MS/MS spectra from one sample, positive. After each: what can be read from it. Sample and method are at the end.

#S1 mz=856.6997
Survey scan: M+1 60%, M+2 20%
119.085 (5, C9H11+), 133.109 (10), 151.148 (6, C11H19+), 161.131 (6, C12H17+), 221.223 (9), 228.141 (6), 299.270 (5), 343.243 (19, C26H31+), 397.382 (100, C29H49+), 398.393 (6), 398.409 (8), 407.275 (6, C31H35+), 412.422 (8), 676.653 (27), 676.690 (14), 677.654 (27, C48H85O+ (C5H9NO6 lost)), 677.673 (9), 678.647 (6), 687.639 (16, C49H83O+ (C4H11NO6 lost)), 694.657 (17), 694.683 (10, C48H88NO+ (C5H6O6 lost)), 838.890 (6)
Interpretation: Likely CCCCCC=CCC=CCCCCCCCC(=O)OCC1OC(OC2CCC3(C)C(=CCC4C3CCC3(C)C(C(C)CCC(CC)C(C)C)CCC43)C2)C(O)C(O)C1O or a close isomer (C53H90O7, [M+NH4]+). Confidence 0.74. Elutes at 6.1 min. CE 20.
Candidates for C53H90O7 [M+NH4]+, with the chance of each: CCCCCC=CCC=CCCCCCCCC(=O)OCC1OC(OC2CCC3(C)C(=CCC4C3CCC3(C)C(C(C)CCC(CC)C(C)C)CCC43)C2)C(O)C(O)C1O (0.23); CCCCCCCCCC=CCCCCCCCC(=O)OCC1OC(OC2CCC3(C)C(=CCC4C3CCC3(C)C(C(C)C=CC(C)C(C)C)CCC43)C2)C(O)C(O)C1O (0.04); CCCCCCC=CCC=CCCCCCCCC(=O)OCC1OC(OC2CCC3(C)C(=CCC4C3CCC3(C)C(C(C)CCC(C)C(C)C)CCC43)C2)C(O)C(O)C1O (0.03); CCCCCCC=CCC=CCCCCCCC(=O)OCC1OC(OC2CCC3(C)C(=CCC4C3CCC3(C)C(C(C)CCC(CC)C(C)C)CCC43)C2)C(O)C(O)C1O (0.03); something else (0.67)

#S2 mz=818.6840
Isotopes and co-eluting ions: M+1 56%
135.085 (4), 147.116 (6, C11H15+), 161.131 (6), 175.142 (7), 179.172 (4), 233.216 (6), 243.207 (5), 383.366 (100, C28H47+), 384.365 (31), 401.286 (10, C29H37O+)
Interpretation: Likely CCCCCCCCCCCCCCCC(=O)OCC1OC(OC2CCC3(C)C(=CCC4C3CCC3(C)C(C(C)CCC(C)C(C)C)CCC43)C2)C(O)C(O)C1O or a close isomer (C50H88O7, [M+NH4]+). Likely class: Steroids and steroid derivatives. Confidence 0.86. Elutes at 6.1 min. CE 20.
Candidates for C50H88O7 [M+NH4]+, with the chance of each: CCCCCCCCCCCCCCCC(=O)OCC1OC(OC2CCC3(C)C(=CCC4C3CCC3(C)C(C(C)CCC(C)C(C)C)CCC43)C2)C(O)C(O)C1O (0.46); CCCCCCCCCCCCCCCC(=O)OCC1OC(OC2CCC3C(=CCC4C3CCC3(C)C(C(C)CCC(CC)C(C)C)CCC43)C2)C(O)C(O)C1O (in silico) (0.05); CCCCCCCCCCCCCCCC(=O)OCC1OC(OC2CCC3(C)C(=CCC4C3CCC3(C)C(C(C)CCC(CC)CC)CCC43)C2)C(O)C(O)C1O (in silico) (0.03); something else (0.46)

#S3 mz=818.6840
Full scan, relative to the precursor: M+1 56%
135.117 (4), 147.117 (7, C11H15+), 161.132 (7, C12H17+), 287.285 (7), 383.366 (100, C28H47+), 384.369 (33), 385.370 (6), 401.289 (7, C22H41O6+)
Interpretation: Tentatively CCCCCCCCCCCCCCCC(=O)OCC1OC(OC2CCC3(C)C(=CCC4C3CCC3(C)C(C(C)CCC(C)C(C)C)CCC43)C2)C(O)C(O)C1O or a related isomer (C50H88O7, [M+NH4]+). Likely class: Steroids and steroid derivatives. Confidence 0.54. Elutes at 6.1 min. CE 20.
Candidates for C50H88O7 [M+NH4]+, with the chance of each: CCCCCCCCCCCCCCCC(=O)OCC1OC(OC2CCC3(C)C(=CCC4C3CCC3(C)C(C(C)CCC(C)C(C)C)CCC43)C2)C(O)C(O)C1O (0.54); something else (0.46)

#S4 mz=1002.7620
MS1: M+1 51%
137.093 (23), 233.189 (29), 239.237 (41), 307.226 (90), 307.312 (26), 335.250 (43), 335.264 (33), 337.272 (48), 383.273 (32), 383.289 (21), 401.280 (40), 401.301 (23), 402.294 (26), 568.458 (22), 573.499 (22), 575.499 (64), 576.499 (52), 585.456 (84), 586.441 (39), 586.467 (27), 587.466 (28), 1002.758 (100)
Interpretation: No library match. Formula: undetermined. Elutes at 6.0 min. CE 20.

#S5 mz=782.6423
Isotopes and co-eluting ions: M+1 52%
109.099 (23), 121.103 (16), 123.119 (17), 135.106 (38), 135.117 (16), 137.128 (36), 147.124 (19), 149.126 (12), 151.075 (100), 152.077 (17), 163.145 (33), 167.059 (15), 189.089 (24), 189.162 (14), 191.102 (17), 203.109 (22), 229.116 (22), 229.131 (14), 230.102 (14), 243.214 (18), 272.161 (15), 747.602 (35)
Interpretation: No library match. Formula: undetermined. Precursor loses H2O + NH3 to 747.602. By mass alone: 147.124 C5H15N4O+. Elutes at 6.2 min. CE 20.

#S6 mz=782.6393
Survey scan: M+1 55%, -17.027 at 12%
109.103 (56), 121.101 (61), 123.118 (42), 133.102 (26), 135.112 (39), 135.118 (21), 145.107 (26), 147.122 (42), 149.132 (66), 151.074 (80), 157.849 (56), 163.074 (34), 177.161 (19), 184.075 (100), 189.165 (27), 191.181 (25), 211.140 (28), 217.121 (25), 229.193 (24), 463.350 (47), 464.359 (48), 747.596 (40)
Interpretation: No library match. Formula: undetermined. By mass alone: 133.102 C10H13+, 123.118 C9H15+. Elutes at 6.1 min. CE 20.

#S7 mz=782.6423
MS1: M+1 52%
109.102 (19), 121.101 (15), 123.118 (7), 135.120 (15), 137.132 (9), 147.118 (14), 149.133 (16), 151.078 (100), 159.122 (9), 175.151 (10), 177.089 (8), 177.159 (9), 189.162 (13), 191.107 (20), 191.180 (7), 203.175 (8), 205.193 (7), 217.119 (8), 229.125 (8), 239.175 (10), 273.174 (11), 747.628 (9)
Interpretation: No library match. Formula: undetermined. By mass alone: 149.133 C11H17+, 147.118 C11H15+, 123.118 C9H15+, 109.102 C8H13+. Elutes at 6.2 min. CE 20.

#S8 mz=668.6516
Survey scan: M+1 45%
111.119 (6), 121.098 (7), 246.233 (18), 264.267 (49, C18H34N+), 265.249 (12), 265.266 (9), 282.282 (44), 300.289 (16, C18H38NO2+), 301.291 (11, C22H37+), 318.294 (5), 318.305 (6), 319.302 (7, C22H39O+), 368.383 (13), 433.020 (5), 434.500 (7), 632.554 (8), 632.635 (15, C42H82NO2+ (2 H2O lost)), 650.646 (100, C42H84NO3+ (H2O lost)), 651.633 (34, C42H83O4+ (NH3 lost)), 651.662 (51), 652.626 (10, C41H82NO4+ (CH4 lost)), 652.653 (7)
Interpretation: Likely the lipid Cer 42:0;O3 (C42H85NO4, [M+H]+). This scan alone may not settle the call. Confidence 0.71. Elutes at 6.2 min. CE 20.

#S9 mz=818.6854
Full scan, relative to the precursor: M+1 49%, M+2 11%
161.139 (9), 173.075 (6), 175.147 (5, C13H19+), 241.193 (5), 243.204 (5), 247.230 (7), 257.220 (6), 383.271 (10, C29H35+), 383.367 (100, C28H47+), 384.374 (16)
Interpretation: Likely CCCCCCCCCCCCCCCC(=O)OCC1OC(OC2CCC3(C)C(=CCC4C3CCC3(C)C(C(C)CCC(C)C(C)C)CCC43)C2)C(O)C(O)C1O or a close isomer (C50H88O7, [M+NH4]+). Likely class: Steroids and steroid derivatives. Confidence 0.74. Elutes at 6.1 min. CE 20.
Candidates for C50H88O7 [M+NH4]+, with the chance of each: CCCCCCCCCCCCCCCC(=O)OCC1OC(OC2CCC3(C)C(=CCC4C3CCC3(C)C(C(C)CCC(C)C(C)C)CCC43)C2)C(O)C(O)C1O (0.45); something else (0.55)

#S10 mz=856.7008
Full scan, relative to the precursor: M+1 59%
135.115 (6), 147.117 (6, C11H15+), 161.131 (7), 397.382 (100, C29H49+), 398.386 (34), 856.697 (6, C53H94NO7+ precursor)
Interpretation: Tentatively CCCCCC=CCC=CCCCCCCCC(=O)OCC1OC(OC2CCC3(C)C(=CCC4C3CCC3(C)C(C(C)CCC(CC)C(C)C)CCC43)C2)C(O)C(O)C1O or a related isomer (C53H90O7, [M+NH4]+). This scan alone may not settle the call. Confidence 0.69. Elutes at 6.0 min. CE 20.
Candidates for C53H90O7 [M+NH4]+, with the chance of each: CCCCCC=CCC=CCCCCCCCC(=O)OCC1OC(OC2CCC3(C)C(=CCC4C3CCC3(C)C(C(C)CCC(CC)C(C)C)CCC43)C2)C(O)C(O)C1O (0.14); something else (0.86)

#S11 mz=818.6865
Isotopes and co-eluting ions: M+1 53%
147.115 (7), 149.124 (5), 161.130 (6), 175.139 (4), 383.367 (100, C28H47+), 384.370 (28), 401.266 (5, C25H37O4+), 401.290 (7, C22H41O6+)
Interpretation: Likely CCCCCCCCCCCCCCCC(=O)OCC1OC(OC2CCC3(C)C(=CCC4C3CCC3(C)C(C(C)CCC(C)C(C)C)CCC43)C2)C(O)C(O)C1O or a close isomer (C50H88O7, [M+NH4]+). Likely class: Steroids and steroid derivatives. This scan alone may not settle the call. Confidence 0.80. Elutes at 6.0 min. CE 20.
Candidates for C50H88O7 [M+NH4]+, with the chance of each: CCCCCCCCCCCCCCCC(=O)OCC1OC(OC2CCC3(C)C(=CCC4C3CCC3(C)C(C(C)CCC(C)C(C)C)CCC43)C2)C(O)C(O)C1O (0.42); CCCCCCCCCCCCCCCC(=O)OCC1OC(OC2CCC3C(=CCC4C3CCC3(C)C(C(C)CCC(CC)C(C)C)CCC43)C2)C(O)C(O)C1O (in silico) (0.04); something else (0.54)

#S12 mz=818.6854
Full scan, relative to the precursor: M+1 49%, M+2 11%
111.115 (4), 121.105 (6), 137.137 (10), 147.117 (16, C11H15+), 243.200 (7), 383.281 (5), 383.367 (100, C28H47+), 384.366 (36), 401.276 (6), 402.289 (7)
Interpretation: Likely CCCCCCCCCCCCCCCC(=O)OCC1OC(OC2CCC3(C)C(=CCC4C3CCC3(C)C(C(C)CCC(C)C(C)C)CCC43)C2)C(O)C(O)C1O or a close isomer (C50H88O7, [M+NH4]+). Likely class: Steroids and steroid derivatives. Confidence 0.72. Elutes at 6.1 min. CE 20.
Candidates for C50H88O7 [M+NH4]+, with the chance of each: CCCCCCCCCCCCCCCC(=O)OCC1OC(OC2CCC3(C)C(=CCC4C3CCC3(C)C(C(C)CCC(C)C(C)C)CCC43)C2)C(O)C(O)C1O (0.72); CCCCCCCCCCCCCCCC(=O)OCC1OC(OC2CCC3(C)C(=CCC4C3CCC3(C)C(C(C)CCC(CC)CC)CCC43)C2)C(O)C(O)C1O (in silico) (0.03); something else (0.25)

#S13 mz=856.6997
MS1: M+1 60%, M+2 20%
111.121 (5), 147.115 (4), 161.132 (7, C12H17+), 175.144 (4), 197.124 (7), 217.224 (8), 285.258 (6, C21H33+), 353.253 (6, C17H37O7+), 397.380 (100, C29H49+), 398.382 (20), 676.683 (7)
Interpretation: Ion C53H94NO7+, likely [M+NH4]+ of C53H90O7; structure open. Confidence 0.95. Elutes at 6.1 min. CE 20.
Candidates for C53H90O7 [M+NH4]+, with the chance of each: CCCCCC=CCC=CCCCCCCCC(=O)OCC1OC(OC2CCC3(C)C(=CCC4C3CCC3(C)C(C(C)CCC(CC)C(C)C)CCC43)C2)C(O)C(O)C1O (0.30); CCCCCCC=CCC=CCCCCCCCC(=O)OCC1OC(OC2CCC3(C)C(=CCC4C3CCC3(C)C(C(C)CCC(C)C(C)C)CCC43)C2)C(O)C(O)C1O (0.05); CCCCCCCCCC=CCCCCCCCC(=O)OCC1OC(OC2CCC3(C)C(=CCC4C3CCC3(C)C(C(C)C=CC(C)C(C)C)CCC43)C2)C(O)C(O)C1O (0.04); CCCCCCC=CCC=CCCCCCCC(=O)OCC1OC(OC2CCC3(C)C(=CCC4C3CCC3(C)C(C(C)CCC(CC)C(C)C)CCC43)C2)C(O)C(O)C1O (0.04); C=C(C)C(CC)CCC(C)C1CCC2C3CC=C4CC(OC5OC(COC(=O)CCCCCCCC=CCCCCCCCC)C(O)C(O)C5O)CCC4(C)C3CCC12C (0.03); something else (0.54)

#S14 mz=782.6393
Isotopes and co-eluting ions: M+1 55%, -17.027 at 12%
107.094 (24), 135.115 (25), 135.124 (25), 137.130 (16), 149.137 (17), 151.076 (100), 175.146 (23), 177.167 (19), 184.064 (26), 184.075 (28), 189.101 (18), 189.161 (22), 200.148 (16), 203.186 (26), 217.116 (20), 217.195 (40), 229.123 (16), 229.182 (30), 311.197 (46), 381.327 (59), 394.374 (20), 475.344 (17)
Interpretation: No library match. Formula: undetermined. Elutes at 6.1 min. CE 20.

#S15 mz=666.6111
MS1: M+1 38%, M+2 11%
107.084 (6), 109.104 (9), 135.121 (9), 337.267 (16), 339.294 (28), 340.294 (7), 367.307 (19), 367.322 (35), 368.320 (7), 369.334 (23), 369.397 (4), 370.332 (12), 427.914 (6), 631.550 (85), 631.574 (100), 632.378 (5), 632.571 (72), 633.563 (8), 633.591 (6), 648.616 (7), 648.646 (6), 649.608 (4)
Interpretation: Likely inorganic or metal-containing ion. Confidence 0.80. Elutes at 6.1 min. CE 20.

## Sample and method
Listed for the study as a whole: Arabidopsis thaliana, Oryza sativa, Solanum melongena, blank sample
MS platform: Waters XEVO-G2QTOF
Study: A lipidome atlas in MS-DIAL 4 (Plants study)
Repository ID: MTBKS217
